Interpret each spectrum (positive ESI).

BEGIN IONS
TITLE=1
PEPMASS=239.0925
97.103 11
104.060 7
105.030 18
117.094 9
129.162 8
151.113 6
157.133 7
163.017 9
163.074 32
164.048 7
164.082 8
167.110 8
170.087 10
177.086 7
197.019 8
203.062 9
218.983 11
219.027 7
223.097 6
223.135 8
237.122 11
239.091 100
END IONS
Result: Fragments with one fitting formula: 97.103 C7H13+. Elutes at 2.3 min.

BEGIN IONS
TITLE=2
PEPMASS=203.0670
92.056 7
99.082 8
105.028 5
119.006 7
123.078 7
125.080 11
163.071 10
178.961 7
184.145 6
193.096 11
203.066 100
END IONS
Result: Ion formula C10H12NaO3+; adduct and structure open. This ion alone may not settle the call. Elutes at 3.8 min.

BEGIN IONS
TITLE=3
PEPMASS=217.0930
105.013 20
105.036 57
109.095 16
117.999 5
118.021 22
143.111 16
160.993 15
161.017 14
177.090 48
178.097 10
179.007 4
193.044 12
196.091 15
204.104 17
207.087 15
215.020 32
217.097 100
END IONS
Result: Best ion formula, uncertain: C8H19NaO3P+. This ion alone may not settle the call. Some main peaks are unassigned, so the spectrum may be mixed. Elutes at 4.5 min.

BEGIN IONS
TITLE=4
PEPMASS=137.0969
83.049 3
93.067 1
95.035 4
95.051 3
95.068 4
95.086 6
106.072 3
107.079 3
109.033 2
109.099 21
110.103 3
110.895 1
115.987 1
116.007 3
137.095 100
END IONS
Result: Ion formula C9H13O+; adduct and structure open. This scan alone may not settle the call. Elutes at 4.3 min.

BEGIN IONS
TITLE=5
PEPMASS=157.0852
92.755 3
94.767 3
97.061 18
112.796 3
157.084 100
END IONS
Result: Best ion formula, uncertain: C8H13O3+. This scan alone may not settle the call. Elutes at 1.4 min.

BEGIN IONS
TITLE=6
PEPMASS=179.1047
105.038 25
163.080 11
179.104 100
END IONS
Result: Ion formula C9H16NaO2+; adduct and structure open. This ion alone may not settle the call. Elutes at 4.5 min.

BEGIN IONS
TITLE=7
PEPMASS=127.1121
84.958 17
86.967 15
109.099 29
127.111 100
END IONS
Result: Best ion formula, uncertain: C8H15O+. Elutes at 4.6 min.

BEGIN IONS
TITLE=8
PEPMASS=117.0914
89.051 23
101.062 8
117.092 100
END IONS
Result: Best ion formula, uncertain: C6H13O2+. This scan alone may not settle the call. Elutes at 4.0 min.

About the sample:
Source given for the study: environmental samples
MS platform: maXis
Material: soil swab near human cadaver
Treatment: cadaver decomposition
Setting: semi-arid steppe facility
Method: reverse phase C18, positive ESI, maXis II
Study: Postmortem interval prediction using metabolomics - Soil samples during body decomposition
